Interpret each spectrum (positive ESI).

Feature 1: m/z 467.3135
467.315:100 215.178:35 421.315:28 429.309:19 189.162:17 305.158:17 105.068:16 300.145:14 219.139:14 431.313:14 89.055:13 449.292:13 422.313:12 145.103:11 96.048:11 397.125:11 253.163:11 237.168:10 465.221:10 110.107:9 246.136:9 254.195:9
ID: Ion formula C30H43O4+; adduct and structure open. This scan alone may not settle the call. RT 4.5 min.

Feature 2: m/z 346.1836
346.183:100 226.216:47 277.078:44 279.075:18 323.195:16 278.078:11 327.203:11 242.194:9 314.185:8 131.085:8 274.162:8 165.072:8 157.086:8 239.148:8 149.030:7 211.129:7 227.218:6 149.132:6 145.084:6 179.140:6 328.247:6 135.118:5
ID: Fragments with one fitting formula: 149.132 C11H17+, 131.085 C10H11+. RT 4.5 min.

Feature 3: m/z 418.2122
418.212:100[precursor] 130.065:87[C9H8N+] 289.153:83[C16H21N2O3+] 301.158:25[C22H21O+] 229.131:18[C14H17N2O+] 290.157:16 299.056:14 416.353:11 416.114:10 131.067:8 302.158:7 291.161:6 184.044:6 207.062:5 152.068:5 201.139:5 186.133:4 230.130:4 134.064:4 373.079:4 300.053:4
ID: C25H28N3O3+; most likely C25H27N3O3 as [M+H]+. No structure assigned. RT 4.8 min.

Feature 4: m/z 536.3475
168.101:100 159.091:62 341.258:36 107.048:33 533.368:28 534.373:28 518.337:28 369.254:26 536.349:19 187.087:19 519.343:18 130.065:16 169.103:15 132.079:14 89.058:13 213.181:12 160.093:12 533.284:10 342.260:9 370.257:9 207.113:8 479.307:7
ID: Precursor loses H2O to 518.337. Fragments with one fitting formula: 159.091 C10H11N2+, 130.065 C9H8N+. Commonly read as 159.091 (tryptophan immonium), 130.065 (indole methylene), though other structures fit. RT 6.0 min.

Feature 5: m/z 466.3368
227.200:100[C14H27O2+] 466.338:15[precursor] 228.203:14 255.231:9[C16H31O2+] 165.090:6[C10H13O2+]
ID: Tentatively CCCCCCCCCCCC(=O)OCCOCCOCCOCCOCCC(=O)O or a related isomer (C23H44O8, [M+NH4]+). RT 6.8 min.
Possible structures for C23H44O8 [M+NH4]+ (probability): CCCCCCCCCCCC(=O)OCCOCCOCCOCCOCCC(=O)O (0.62); CCCCCCCCCCCC(=O)OCCOCCOCCOCCOCC(=O)OC (0.14); none of these (0.24)

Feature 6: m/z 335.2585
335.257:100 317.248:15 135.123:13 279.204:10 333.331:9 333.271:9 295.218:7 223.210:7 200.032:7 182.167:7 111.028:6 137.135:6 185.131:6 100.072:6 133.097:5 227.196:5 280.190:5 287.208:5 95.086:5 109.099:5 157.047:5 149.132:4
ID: Ion formula C21H35O3+; adduct and structure open. This scan alone may not settle the call. RT 7.2 min.

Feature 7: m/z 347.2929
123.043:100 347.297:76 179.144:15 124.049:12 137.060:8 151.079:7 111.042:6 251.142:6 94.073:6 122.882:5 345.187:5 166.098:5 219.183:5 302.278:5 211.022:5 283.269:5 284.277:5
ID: Fragments with one fitting formula: 137.060 C8H9O2+. Tentative formulas, best first: C23H39O2+, score 0.10. RT 7.8 min.

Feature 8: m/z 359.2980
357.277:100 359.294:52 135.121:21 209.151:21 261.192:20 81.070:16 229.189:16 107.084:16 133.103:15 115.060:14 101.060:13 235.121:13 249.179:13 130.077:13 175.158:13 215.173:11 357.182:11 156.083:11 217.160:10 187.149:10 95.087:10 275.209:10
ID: Fragments with one fitting formula: 101.060 C5H9O2+, 81.070 C6H9+. RT 9.8 min.

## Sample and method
Sample origin: Homo sapiens
Instrument: maXis
Study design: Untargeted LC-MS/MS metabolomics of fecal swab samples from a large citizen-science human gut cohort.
Clinical group: healthy
Extract: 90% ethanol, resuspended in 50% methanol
Material: feces
Study: AmericanGut3K dataset
Repository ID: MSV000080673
